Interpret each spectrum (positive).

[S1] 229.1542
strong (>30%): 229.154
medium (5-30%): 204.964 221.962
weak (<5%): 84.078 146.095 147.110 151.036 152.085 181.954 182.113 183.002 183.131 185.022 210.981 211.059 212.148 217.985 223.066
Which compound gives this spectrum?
Ion formula C11H21N2O3+; adduct and structure open. This scan alone may not settle the call. Elutes at 1.1 min.

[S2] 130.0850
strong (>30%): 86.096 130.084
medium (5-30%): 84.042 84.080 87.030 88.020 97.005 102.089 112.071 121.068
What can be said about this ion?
Precursor loses CH2O2 to 84.080. Fragments: 86.096 C5H12N+, 84.080 C5H10N+. Likely formula C6H11NO2 ([M+H]+, ion C6H12NO2+). Confidence 0.82. Elutes at 0.5 min.

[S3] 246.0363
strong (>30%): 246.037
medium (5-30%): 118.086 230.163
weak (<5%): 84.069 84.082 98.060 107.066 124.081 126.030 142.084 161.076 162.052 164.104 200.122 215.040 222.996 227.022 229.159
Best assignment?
Ion formula C10H9NNaO5+; adduct and structure open. Another ion of the same compound would help confirm this. Elutes at 0.6 min.

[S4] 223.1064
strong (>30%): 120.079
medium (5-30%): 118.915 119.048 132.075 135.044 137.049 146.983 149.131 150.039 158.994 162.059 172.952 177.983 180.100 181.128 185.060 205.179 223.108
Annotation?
Main product ions: 120.079 C8H10N+, 119.048 C8H7O+. Ion formula probably C11H15N2O3+. Confidence 0.63. Elutes at 1.1 min.

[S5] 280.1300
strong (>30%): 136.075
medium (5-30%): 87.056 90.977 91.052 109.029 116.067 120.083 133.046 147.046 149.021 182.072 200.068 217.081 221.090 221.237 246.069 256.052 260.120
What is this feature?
Ion formula probably C13H18N3O4+. This scan alone may not settle the call. Confidence 0.74. Elutes at 1.5 min.

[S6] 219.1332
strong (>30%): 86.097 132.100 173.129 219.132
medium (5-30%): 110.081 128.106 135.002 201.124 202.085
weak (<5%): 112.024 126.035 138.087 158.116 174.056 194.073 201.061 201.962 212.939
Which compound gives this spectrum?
Likely formula C9H18N2O4 ([M+H]+, ion C9H19N2O4+). Class: Carboxylic acids and derivatives. This scan alone may not settle the call. Confidence 0.90. Elutes at 0.8 min.
Chance of each structure for C9H18N2O4 [M+H]+: Serylleucine, CC(C)CC(NC(=O)C(N)CO)C(=O)O (13%); CC(C)CC(NC(=O)C(O)CN)C(=O)O (13%); not listed (74%)

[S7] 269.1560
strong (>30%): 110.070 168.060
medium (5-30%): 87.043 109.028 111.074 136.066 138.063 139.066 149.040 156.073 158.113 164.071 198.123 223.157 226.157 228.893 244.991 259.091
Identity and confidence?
By mass alone: 87.043 C4H7O2+. Formula: undetermined. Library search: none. Elutes at 1.1 min.

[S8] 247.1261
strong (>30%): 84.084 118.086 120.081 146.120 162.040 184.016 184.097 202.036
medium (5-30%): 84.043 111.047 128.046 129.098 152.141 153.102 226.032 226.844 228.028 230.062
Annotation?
Ion formula probably C10H19N2O5+. This scan alone may not settle the call. Elutes at 0.7 min.

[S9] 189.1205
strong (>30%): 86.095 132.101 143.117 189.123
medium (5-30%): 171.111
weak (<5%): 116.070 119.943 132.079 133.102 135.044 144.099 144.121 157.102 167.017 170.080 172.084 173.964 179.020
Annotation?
Fragments: 143.117 C7H15N2O+, 132.101 C6H14NO2+. Likely formula C8H16N2O3 ([M+H]+, ion C8H17N2O3+). Class: Carboxylic acids and derivatives. Confidence 0.88. Elutes at 1.1 min.
Chance of each structure for C8H16N2O3 [M+H]+: Gly-Ile, CCC(C)C(NC(=O)CN)C(=O)O (14%); Gly-Leu, CC(C)CC(NC(=O)CN)C(=O)O (7%); not listed (79%)

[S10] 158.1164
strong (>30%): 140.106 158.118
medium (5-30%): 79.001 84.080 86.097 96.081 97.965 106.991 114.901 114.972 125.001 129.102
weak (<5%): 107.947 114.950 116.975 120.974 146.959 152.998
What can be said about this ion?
Precursor loses H2O to 140.106. Fragments: 140.106 C8H14NO+, 96.081 C6H10N+. Ion formula probably C8H16NO2+. Elutes at 1.7 min.

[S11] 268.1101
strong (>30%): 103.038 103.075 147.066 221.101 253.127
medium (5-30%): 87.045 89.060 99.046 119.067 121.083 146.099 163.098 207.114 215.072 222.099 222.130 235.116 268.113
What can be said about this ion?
By mass alone: 89.060 C4H9O2+, 87.045 C4H7O2+. Formula: undetermined. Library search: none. Elutes at 1.9 min.

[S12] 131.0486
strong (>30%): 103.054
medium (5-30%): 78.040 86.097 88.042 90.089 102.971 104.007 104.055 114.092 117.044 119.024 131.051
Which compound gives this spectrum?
Precursor loses CO to 103.054. By mass alone: 103.054 C8H7+. Formula: undetermined. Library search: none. Elutes at 0.7 min.

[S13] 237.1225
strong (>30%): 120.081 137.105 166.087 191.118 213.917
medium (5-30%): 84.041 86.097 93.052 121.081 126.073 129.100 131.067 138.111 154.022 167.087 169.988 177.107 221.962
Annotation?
Precursor loses CH2O2 to 191.118. Assigned ions: 191.118 C11H15N2O+, 120.081 C8H10N+, 86.097 C5H12N+. Ion formula C12H17N2O3+; adduct and structure open. Elutes at 1.8 min.

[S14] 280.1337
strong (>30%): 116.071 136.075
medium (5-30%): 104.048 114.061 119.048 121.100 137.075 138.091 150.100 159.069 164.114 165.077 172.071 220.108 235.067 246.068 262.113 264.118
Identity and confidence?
Ion formula probably C15H22NO2S+. This scan alone may not settle the call. Confidence 0.70. Elutes at 1.4 min.

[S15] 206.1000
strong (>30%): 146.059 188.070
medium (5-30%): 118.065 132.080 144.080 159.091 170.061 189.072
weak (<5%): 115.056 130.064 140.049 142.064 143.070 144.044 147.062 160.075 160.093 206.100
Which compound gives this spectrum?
Likely Tryptophan, NC(Cc1c[nH]c2ccccc12)C(=O)O (C11H12N2O2, [M+H]+). Class: Indoles and derivatives. What was isolated is the M+1 isotope of that ion. Confidence 0.79. Elutes at 1.6 min.

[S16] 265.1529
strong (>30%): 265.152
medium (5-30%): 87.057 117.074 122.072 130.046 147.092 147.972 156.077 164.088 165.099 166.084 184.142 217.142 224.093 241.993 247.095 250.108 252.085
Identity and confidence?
Ion formula probably C14H21N2O3+. This spectrum alone may not be enough to confirm it. Elutes at 1.7 min.

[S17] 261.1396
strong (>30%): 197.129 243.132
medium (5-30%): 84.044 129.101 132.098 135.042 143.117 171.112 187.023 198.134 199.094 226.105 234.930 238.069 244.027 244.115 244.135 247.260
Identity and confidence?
Precursor loses C5H7NO3 to 132.098. By mass alone: 84.044 C4H6NO+. Formula: undetermined. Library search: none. Elutes at 1.2 min.

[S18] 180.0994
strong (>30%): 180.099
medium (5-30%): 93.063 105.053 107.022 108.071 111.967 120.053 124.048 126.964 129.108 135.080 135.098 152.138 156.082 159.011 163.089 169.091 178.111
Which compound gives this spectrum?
Ion formula probably C8H15NNaO2+. Another ion of the same compound would help confirm this. Elutes at 1.7 min.

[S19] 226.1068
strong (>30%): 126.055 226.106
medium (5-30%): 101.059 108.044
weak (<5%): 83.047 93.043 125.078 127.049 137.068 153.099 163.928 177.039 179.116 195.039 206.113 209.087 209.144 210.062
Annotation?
Peaks explained: 126.055 C6H8NO2+, 108.044 C6H6NO+. Likely formula C11H15NO4 ([M+H]+, ion C11H16NO4+). Confidence 0.86. Elutes at 0.5 min.

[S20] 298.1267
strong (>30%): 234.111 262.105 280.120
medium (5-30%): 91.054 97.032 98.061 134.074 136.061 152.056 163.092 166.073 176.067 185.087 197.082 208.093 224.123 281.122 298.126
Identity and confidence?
Precursor loses 2 H2O to 262.105, CH2O2 + H2O to 234.111. Ion formula C14H20NO6+; adduct and structure open. This scan alone may not settle the call. Elutes at 0.8 min.

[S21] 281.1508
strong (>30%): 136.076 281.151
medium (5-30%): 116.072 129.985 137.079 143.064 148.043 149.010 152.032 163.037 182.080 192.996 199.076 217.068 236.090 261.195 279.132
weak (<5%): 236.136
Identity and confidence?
Likely formula C14H20N2O4 ([M+H]+, ion C14H21N2O4+). This scan alone may not settle the call. Confidence 0.82. Elutes at 1.3 min.

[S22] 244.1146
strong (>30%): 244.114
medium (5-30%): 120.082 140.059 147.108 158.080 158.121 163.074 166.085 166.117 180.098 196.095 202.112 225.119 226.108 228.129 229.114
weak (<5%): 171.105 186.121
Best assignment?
Precursor loses CH2O2 + H2O to 180.098. Ion formula probably C9H19NNaO5+. Another ion of the same compound would help confirm this. Elutes at 0.8 min.

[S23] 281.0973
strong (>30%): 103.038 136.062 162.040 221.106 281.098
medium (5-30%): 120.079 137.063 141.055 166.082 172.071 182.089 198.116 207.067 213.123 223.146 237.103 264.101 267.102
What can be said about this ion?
By mass alone: 103.038 C4H7O3+. Tentative formulas, best first: C10H21N2O3S2+ (score 0.28, explains 66%). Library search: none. Elutes at 1.9 min.

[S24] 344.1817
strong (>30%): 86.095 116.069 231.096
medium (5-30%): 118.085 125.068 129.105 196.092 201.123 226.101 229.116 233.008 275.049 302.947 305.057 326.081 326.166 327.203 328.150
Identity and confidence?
Assigned ions: 231.096 C9H15N2O5+, 118.085 C5H12NO2+, 116.069 C5H10NO2+, 86.095 C5H12N+. Ion formula probably C15H26N3O6+. Confidence 0.84. Elutes at 1.8 min.
Chance of each structure for C15H25N3O6 [M+H]+: Leu-Asp-Pro, CC(C)CC(N)C(=O)NC(CC(=O)O)C(=O)N1CCCC1C(=O)O (15%); Ile-Asp-Pro, CCC(C)C(N)C(=O)NC(CC(=O)O)C(=O)N1CCCC1C(=O)O (13%); Asp-Ile-Pro, CCC(C)C(NC(=O)C(N)CC(=O)O)C(=O)N1CCCC1C(=O)O (10%); Asp-Leu-Pro, CC(C)CC(NC(=O)C(N)CC(=O)O)C(=O)N1CCCC1C(=O)O (4%); not listed (58%)

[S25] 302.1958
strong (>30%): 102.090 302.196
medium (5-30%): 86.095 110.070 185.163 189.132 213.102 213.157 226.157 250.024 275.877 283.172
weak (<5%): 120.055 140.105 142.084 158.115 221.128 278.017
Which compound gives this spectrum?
Ion formula C15H28NO5+; adduct and structure open. This scan alone may not settle the call. Elutes at 1.7 min.

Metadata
Organism or sample type: Homo sapiens
Instrument: maXis impact HD
Material: stool (fecal swab)
Method: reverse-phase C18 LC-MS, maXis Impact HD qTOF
Extract: 90% ethanol-water
Project: American Gut Phase 1 - Metabolomics
